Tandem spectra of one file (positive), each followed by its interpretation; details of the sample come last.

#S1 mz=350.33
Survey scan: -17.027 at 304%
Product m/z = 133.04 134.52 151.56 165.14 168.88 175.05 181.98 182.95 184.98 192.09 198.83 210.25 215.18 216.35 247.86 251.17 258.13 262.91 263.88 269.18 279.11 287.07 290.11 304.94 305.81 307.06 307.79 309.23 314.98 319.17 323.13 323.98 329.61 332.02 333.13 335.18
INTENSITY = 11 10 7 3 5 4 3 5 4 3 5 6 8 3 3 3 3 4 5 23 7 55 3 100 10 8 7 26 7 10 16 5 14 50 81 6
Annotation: Best ion formula, uncertain: C19H44NO4+. The call may need more than this one scan. Elutes at 2606 s. Energy setting: 35.

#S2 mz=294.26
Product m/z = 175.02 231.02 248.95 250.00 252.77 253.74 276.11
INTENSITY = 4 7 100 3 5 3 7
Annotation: Best ion formula, uncertain: C15H36NO4+. The call may need more than this one scan. Elutes at 2575 s. Energy setting: 35.

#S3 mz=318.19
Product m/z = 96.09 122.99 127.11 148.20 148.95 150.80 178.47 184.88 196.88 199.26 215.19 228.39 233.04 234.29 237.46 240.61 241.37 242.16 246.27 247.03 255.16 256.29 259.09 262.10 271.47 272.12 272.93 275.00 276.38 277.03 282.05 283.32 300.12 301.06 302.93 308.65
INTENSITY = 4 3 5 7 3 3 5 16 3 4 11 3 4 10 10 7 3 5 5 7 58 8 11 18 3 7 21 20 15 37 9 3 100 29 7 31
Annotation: Best ion formula, uncertain: C15H28NO6+. The call may need more than this one scan. Elutes at 2589 s. Energy setting: 35.

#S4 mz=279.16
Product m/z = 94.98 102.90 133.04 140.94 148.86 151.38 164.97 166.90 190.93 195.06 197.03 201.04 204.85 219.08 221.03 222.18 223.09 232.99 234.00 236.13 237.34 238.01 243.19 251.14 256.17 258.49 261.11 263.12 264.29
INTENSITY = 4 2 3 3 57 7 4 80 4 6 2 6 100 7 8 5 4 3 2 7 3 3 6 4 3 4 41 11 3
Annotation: Best ion formula, uncertain: C16H23O4+. The call may need more than this one scan. Elutes at 2611 s. Energy setting: 35.

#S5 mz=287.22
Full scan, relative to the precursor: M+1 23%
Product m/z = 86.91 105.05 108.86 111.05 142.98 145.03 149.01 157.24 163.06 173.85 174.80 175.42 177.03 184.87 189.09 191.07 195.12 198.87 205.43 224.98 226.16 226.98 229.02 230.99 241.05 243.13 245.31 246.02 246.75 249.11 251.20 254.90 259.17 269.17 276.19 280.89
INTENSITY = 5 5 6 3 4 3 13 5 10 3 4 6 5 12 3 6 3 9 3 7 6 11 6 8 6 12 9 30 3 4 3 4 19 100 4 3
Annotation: Best ion formula, uncertain: C16H31O4+. The call may need more than this one scan. Elutes at 2584 s. Energy setting: 35.

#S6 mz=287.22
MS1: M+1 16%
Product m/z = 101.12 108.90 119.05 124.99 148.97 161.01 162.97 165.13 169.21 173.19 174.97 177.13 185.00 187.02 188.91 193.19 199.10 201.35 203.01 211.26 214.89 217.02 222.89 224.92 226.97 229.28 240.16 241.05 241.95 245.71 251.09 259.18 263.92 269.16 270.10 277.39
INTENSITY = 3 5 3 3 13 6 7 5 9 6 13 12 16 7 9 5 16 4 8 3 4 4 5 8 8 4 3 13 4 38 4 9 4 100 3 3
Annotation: Best ion formula, uncertain: C16H31O4+. The call may need more than this one scan. Elutes at 2611 s. Energy setting: 35.

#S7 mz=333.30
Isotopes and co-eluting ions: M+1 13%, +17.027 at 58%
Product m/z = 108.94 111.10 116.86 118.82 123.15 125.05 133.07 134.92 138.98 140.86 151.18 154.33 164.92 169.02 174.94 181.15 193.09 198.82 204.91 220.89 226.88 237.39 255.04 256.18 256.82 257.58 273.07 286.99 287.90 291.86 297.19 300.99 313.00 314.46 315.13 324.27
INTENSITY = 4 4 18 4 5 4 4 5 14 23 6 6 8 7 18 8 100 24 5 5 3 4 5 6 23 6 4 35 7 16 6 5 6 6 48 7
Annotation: Best ion formula, uncertain: C19H41O4+. The call may need more than this one scan. Elutes at 2591 s. Energy setting: 35.

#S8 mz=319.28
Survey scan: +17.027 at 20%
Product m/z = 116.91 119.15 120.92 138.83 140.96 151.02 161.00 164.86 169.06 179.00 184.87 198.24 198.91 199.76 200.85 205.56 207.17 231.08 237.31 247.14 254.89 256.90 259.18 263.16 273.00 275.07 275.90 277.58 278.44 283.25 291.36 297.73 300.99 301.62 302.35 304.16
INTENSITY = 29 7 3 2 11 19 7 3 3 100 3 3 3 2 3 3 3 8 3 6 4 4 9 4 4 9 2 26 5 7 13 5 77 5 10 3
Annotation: Best ion formula, uncertain: C18H39O4+. The call may need more than this one scan. Elutes at 2600 s. Energy setting: 35.

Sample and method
MS platform: LTQ-FT (Thermo Fisher Scientific)
Run details: blank or medium control
Project: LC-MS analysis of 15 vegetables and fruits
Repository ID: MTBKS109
